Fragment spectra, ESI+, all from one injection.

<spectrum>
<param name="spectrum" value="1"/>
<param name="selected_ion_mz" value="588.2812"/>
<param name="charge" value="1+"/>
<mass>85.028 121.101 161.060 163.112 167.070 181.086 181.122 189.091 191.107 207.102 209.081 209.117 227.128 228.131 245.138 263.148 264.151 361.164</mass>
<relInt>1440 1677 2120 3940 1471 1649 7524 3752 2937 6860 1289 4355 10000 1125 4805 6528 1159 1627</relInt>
<ann>"C4H5O2+" "C9H13+" "C10H9O2+" "C11H15O+" "C9H11O3+" "C10H13O3+" "C11H17O2+" "C12H13O2+" "C12H15O2+" "C12H15O3+" "C11H13O4+" "C12H17O3+" "C12H19O4+" "" "C12H21O5+" "C12H23O6+" "" ""</ann>
</spectrum>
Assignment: Tentative composition C24H46NO15+. This scan alone may not settle the call. It comes off at 124 s.

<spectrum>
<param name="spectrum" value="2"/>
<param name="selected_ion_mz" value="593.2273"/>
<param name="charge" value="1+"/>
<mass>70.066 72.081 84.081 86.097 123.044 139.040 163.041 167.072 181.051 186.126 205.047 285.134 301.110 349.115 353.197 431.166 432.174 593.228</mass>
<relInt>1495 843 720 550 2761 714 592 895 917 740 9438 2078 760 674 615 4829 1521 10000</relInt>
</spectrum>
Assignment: By mass alone: 86.097 C5H12N+, 84.081 C5H10N+, 72.081 C4H10N+, 70.066 C4H8N+. No formula scored well. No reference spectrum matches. It comes off at 125 s.

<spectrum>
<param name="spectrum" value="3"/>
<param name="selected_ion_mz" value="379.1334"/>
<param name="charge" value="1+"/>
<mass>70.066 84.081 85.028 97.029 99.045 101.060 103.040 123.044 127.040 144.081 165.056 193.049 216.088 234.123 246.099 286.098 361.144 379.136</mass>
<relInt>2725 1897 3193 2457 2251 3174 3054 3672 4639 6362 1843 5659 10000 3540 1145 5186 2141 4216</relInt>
<ann>"C4H8N+" "C5H10N+" "C4H5O2+" "C5H5O2+" "C5H7O2+" "C5H9O2+" "C4H7O3+" "C7H7O2+" "" "C10H10N+" "C9H9O3+" "" "" "C12H16N3O2+" "" "" "" "precursor"</ann>
</spectrum>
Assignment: Tentative composition C15H19N6O6+. The call may need more than this one scan. It comes off at 90 s.
Structure candidates for C15H18N6O6 [M+H]+, most likely first: COC(=O)NC(C(=O)O)C(O)Cc1c(C)nc2n(C)c3nc[nH]c3c(=O)n12 (in silico), p=0.10; other, p=0.90

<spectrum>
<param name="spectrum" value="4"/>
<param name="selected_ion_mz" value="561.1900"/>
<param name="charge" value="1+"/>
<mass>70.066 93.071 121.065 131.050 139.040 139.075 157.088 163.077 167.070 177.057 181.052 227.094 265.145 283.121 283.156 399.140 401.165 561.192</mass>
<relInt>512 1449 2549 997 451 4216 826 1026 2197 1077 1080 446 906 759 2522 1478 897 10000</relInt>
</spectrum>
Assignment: Precursor loses C6H10O5 to 399.140. By mass alone: 93.071 C7H9+, 70.066 C4H8N+. Tentative formulas, best first: C21H34N2NaO14+ 0.10. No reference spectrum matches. It comes off at 120 s.

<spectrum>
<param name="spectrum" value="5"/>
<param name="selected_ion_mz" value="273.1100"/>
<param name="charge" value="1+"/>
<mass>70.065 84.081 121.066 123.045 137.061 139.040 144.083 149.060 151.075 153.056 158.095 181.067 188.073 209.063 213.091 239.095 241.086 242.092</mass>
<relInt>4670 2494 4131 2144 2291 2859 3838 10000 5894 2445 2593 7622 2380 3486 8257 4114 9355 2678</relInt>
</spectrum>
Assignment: Precursor loses CH4O to 241.086. By mass alone: 84.081 C5H10N+, 70.065 C4H8N+. No formula scored well. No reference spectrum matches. It comes off at 91 s.

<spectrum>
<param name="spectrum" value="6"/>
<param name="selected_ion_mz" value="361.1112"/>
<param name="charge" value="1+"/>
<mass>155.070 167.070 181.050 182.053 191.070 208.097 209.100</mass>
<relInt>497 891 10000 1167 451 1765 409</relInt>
<ann>"C8H11O3+" "C9H11O3+" "C9H9O4+" "" "C11H11O3+" "" ""</ann>
</spectrum>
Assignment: Tentative composition C15H21O10+. Another ion of the same compound would help confirm this. It comes off at 96 s.

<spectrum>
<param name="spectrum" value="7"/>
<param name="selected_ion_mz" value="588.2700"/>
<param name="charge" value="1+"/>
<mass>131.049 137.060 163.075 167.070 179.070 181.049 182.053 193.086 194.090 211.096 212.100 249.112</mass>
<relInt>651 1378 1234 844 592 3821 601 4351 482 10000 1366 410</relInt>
<ann>"C9H7O+" "C8H9O2+" "C10H11O2+" "C9H11O3+" "C10H11O3+" "C9H9O4+" "" "C11H13O3+" "" "C11H15O4+" "" "C14H17O4+"</ann>
</spectrum>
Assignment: [M+NH4]+ of C27H38O13; a weak lead is COc1cc(C(O)C(CO)Oc2c(OC)cc(CCCO)cc2OC)ccc1OC1OC(CO)C(O)C(O)C1O or something close to it. Likely class: Lignan glycosides. It comes off at 136 s.

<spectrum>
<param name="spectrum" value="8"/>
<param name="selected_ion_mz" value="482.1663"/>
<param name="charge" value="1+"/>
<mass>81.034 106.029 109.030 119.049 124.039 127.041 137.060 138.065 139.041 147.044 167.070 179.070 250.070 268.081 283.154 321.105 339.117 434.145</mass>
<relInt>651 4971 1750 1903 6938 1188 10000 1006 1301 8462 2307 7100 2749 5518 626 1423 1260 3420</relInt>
<ann>"C5H5O+" "C6H4NO+" "C6H5O2+" "C8H7O+" "C6H6NO2+" "" "C8H9O2+" "" "" "C9H7O2+" "C9H11O3+" "C10H11O3+" "C12H12NO5+" "C12H14NO6+" "C15H23O5+" "" "" "C21H24NO9+"</ann>
</spectrum>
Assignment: Ion C22H28NO11+, likely [M+H]+ of C22H27NO11; structure open. This scan alone may not settle the call. It comes off at 81 s.
Structure candidates for C22H27NO11 [M+H]+, most likely first: COc1cc(C(O)C(O)CO)ccc1OC1OC(COC(=O)c2cccnc2)C(O)C(O)C1O (in silico), p=0.19; other, p=0.81

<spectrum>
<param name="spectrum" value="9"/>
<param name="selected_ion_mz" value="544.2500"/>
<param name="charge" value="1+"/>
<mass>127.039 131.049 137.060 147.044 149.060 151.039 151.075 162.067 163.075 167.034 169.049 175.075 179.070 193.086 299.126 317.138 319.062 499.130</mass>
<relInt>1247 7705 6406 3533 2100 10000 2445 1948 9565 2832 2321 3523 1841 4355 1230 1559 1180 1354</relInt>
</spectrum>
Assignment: No formula scored well. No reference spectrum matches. It comes off at 120 s.

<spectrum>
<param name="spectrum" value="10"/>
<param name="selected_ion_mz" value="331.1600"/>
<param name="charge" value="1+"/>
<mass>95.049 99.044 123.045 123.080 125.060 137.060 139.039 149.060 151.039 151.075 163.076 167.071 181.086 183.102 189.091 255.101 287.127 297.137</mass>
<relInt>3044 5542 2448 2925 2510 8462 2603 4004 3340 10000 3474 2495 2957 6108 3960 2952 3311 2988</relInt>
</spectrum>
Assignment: No formula scored well. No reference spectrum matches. It comes off at 124 s.

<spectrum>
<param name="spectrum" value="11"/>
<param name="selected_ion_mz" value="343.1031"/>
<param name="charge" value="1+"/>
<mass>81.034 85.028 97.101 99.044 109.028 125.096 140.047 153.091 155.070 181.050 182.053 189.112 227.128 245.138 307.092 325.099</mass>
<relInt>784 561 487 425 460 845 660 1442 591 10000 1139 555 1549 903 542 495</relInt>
<ann>"C5H5O+" "C4H5O2+" "C7H13+" "C5H7O2+" "C6H5O2+" "C8H13O+" "" "C9H13O2+" "C8H11O3+" "C9H9O4+" "" "" "C12H19O4+" "" "" ""</ann>
</spectrum>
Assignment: Tentative composition C15H19O9+. It comes off at 129 s.

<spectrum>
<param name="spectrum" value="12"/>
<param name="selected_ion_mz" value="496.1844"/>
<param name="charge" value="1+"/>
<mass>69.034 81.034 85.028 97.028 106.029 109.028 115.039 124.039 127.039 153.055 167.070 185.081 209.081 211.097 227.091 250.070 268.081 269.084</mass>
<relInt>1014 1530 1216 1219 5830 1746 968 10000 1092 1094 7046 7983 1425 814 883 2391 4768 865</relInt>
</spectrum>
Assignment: By mass alone: 115.039 C5H7O3+, 85.028 C4H5O2+. No formula scored well. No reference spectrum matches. It comes off at 110 s.

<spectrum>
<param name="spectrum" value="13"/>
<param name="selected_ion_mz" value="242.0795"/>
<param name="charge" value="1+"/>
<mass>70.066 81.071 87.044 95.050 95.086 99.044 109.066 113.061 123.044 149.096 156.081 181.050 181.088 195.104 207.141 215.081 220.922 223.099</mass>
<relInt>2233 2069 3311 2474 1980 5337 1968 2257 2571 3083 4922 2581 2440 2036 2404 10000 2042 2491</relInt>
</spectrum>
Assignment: By mass alone: 156.081 C11H10N+, 113.061 C6H9O2+, 109.066 C7H9O+, 95.086 C7H11+, 95.050 C6H7O+, 87.044 C4H7O2+, 81.071 C6H9+, 70.066 C4H8N+. No formula scored well. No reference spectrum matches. It comes off at 87 s.

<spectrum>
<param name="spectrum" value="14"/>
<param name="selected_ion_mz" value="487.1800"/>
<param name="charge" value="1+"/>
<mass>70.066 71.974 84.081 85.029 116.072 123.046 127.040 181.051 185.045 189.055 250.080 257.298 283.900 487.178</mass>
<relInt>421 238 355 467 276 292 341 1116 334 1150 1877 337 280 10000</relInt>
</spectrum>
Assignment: By mass alone: 116.072 C5H10NO2+, 85.029 C4H5O2+, 84.081 C5H10N+, 70.066 C4H8N+. No formula scored well. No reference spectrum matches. It comes off at 87 s.

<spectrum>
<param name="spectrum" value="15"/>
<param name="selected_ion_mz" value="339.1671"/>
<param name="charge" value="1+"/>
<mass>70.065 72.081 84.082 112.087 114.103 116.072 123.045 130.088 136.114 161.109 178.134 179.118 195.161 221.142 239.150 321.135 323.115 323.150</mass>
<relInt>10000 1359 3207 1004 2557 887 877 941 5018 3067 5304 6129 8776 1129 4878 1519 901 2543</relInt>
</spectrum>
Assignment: By mass alone: 116.072 C5H10NO2+, 84.082 C5H10N+, 72.081 C4H10N+, 70.065 C4H8N+. No formula scored well. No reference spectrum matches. It comes off at 91 s.

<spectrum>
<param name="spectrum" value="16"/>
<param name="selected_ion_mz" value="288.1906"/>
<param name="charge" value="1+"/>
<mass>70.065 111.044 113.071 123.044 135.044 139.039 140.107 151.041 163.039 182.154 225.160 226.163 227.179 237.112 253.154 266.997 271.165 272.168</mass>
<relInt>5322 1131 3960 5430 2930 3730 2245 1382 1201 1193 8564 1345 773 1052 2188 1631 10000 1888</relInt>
<ann>"C4H8N+" "C6H7O2+" "C5H9N2O+" "C7H7O2+" "C8H7O2+" "C7H7O3+" "C8H14NO+" "" "" "C11H20NO+" "C12H21N2O2+" "" "" "" "C13H21N2O3+" "" "C13H23N2O4+" ""</ann>
</spectrum>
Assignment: Ion C13H26N3O4+, likely [M+H]+ of C13H25N3O4; structure open. Likely class: Carboxylic acids and derivatives. It comes off at 89 s.
Structure candidates for C13H25N3O4 [M+H]+, most likely first: Citrulline-C7:0, CCCCCCC(=O)NC(CCCNC(N)=O)C(=O)O (in silico), p=0.10; other, p=0.90

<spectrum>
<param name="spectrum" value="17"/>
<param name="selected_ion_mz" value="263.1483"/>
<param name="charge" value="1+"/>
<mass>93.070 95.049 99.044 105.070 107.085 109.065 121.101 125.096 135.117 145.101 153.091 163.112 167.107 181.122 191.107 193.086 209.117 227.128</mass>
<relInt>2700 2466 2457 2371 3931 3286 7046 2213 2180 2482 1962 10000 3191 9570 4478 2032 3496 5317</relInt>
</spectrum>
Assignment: Precursor loses 2 H2O to 227.128, 3 H2O to 209.117. By mass alone: 145.101 C11H13+, 135.117 C10H15+, 121.101 C9H13+, 107.085 C8H11+, 105.070 C8H9+, 93.070 C7H9+. No formula scored well. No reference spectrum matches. It comes off at 125 s.

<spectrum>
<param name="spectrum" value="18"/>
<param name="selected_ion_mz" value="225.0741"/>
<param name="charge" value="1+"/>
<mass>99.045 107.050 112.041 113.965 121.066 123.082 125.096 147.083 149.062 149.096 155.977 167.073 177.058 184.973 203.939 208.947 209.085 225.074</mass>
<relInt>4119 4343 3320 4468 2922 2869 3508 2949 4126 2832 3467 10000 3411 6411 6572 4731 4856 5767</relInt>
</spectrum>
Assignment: Tentative composition C11H13O5+. Another ion of the same compound would help confirm this. Some main peaks are unassigned, so the spectrum may be mixed. It comes off at 91 s.

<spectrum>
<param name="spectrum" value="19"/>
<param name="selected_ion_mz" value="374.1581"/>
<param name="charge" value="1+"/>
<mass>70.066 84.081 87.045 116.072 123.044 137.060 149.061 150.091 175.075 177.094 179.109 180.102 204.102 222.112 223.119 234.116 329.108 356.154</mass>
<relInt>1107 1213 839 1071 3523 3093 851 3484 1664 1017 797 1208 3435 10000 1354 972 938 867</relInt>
<ann>"C4H8N+" "C5H10N+" "C4H7O2+" "C5H10NO2+" "C7H7O2+" "C8H9O2+" "" "C9H12NO+" "C11H11O2+" "" "" "C10H14NO2+" "C12H14NO2+" "C12H16NO3+" "" "" "" ""</ann>
</spectrum>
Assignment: Ion C20H24NO6+, likely [M+H]+ of C20H23NO6; structure open. It comes off at 112 s.

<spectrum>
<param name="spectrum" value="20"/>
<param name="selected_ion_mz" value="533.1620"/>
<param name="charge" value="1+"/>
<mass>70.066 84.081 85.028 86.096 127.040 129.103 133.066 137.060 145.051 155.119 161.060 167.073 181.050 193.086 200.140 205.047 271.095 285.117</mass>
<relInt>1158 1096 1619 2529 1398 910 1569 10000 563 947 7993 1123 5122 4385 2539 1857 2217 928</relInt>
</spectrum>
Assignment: By mass alone: 129.103 C6H13N2O+, 86.096 C5H12N+, 85.028 C4H5O2+, 84.081 C5H10N+, 70.066 C4H8N+. No formula scored well. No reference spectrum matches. It comes off at 133 s.

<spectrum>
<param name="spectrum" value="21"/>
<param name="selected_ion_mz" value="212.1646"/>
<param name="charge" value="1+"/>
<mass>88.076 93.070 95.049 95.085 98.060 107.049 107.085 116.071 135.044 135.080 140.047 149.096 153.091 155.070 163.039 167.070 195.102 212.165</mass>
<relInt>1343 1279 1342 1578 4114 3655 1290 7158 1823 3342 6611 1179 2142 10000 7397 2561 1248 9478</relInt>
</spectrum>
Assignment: Tentative composition C12H22NO2+. This scan alone may not settle the call. It comes off at 90 s.

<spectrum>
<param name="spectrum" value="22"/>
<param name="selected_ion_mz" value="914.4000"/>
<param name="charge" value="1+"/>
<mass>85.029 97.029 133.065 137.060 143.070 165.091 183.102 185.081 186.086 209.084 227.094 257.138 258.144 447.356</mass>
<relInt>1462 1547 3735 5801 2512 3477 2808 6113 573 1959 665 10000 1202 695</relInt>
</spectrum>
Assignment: By mass alone: 97.029 C5H5O2+, 85.029 C4H5O2+. No formula scored well. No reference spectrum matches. It comes off at 106 s.

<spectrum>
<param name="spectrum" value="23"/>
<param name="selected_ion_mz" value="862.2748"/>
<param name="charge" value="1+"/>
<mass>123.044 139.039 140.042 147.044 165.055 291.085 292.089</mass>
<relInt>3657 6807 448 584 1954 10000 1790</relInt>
<ann>"C7H7O2+" "C7H7O3+" "" "C9H7O2+" "C9H9O3+" "C15H15O6+" ""</ann>
</spectrum>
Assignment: [2M+NH4]+ of C20H22O10; probably Oc1ccc(C2Oc3cc(OC4OCC(O)C(O)C4O)cc(O)c3CC2O)cc1O or a near isomer. Likely class: Flavonoids. Another ion of the same compound would help confirm this. It comes off at 80 s.

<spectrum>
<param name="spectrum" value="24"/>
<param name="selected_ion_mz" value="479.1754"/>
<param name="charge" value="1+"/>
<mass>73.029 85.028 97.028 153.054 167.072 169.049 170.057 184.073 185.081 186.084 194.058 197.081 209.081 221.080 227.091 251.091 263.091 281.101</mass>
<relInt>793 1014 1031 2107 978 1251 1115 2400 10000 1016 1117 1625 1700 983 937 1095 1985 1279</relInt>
<ann>"C3H5O2+" "C4H5O2+" "C5H5O2+" "C8H9O3+" "" "C8H9O4+" "" "" "C9H13O4+" "" "" "C10H13O4+" "C11H13O4+" "C12H13O4+" "C11H15O5+" "C13H15O5+" "C14H15O5+" "C14H17O6+"</ann>
</spectrum>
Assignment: [M+H]+ of C20H30O13; probably Kelampayoside A, COc1cc(OC2OC(COC3OCC(O)(CO)C3O)C(O)C(O)C2O)cc(OC)c1OC or a near isomer. It comes off at 98 s.
Structure candidates for C20H30O13 [M+H]+, most likely first: Kelampayoside A, COc1cc(OC2OC(COC3OCC(O)(CO)C3O)C(O)C(O)C2O)cc(OC)c1OC, p=0.19; other, p=0.81

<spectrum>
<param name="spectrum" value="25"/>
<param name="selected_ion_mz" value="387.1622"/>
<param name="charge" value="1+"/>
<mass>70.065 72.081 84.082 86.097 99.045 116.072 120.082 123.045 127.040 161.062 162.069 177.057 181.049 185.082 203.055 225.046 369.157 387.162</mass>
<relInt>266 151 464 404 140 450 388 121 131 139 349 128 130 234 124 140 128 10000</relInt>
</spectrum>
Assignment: By mass alone: 120.082 C8H10N+, 116.072 C5H10NO2+, 86.097 C5H12N+, 84.082 C5H10N+, 72.081 C4H10N+, 70.065 C4H8N+. No formula scored well. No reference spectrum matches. It comes off at 97 s.

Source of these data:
Source: Homo sapiens
Mass spectrometer: Q Exactive
Preparation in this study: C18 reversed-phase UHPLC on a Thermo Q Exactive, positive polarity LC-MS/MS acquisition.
Material: feces
Method: C18 RP-UHPLC, positive mode, Q Exactive
Study: ONR HumanStudy
MassIVE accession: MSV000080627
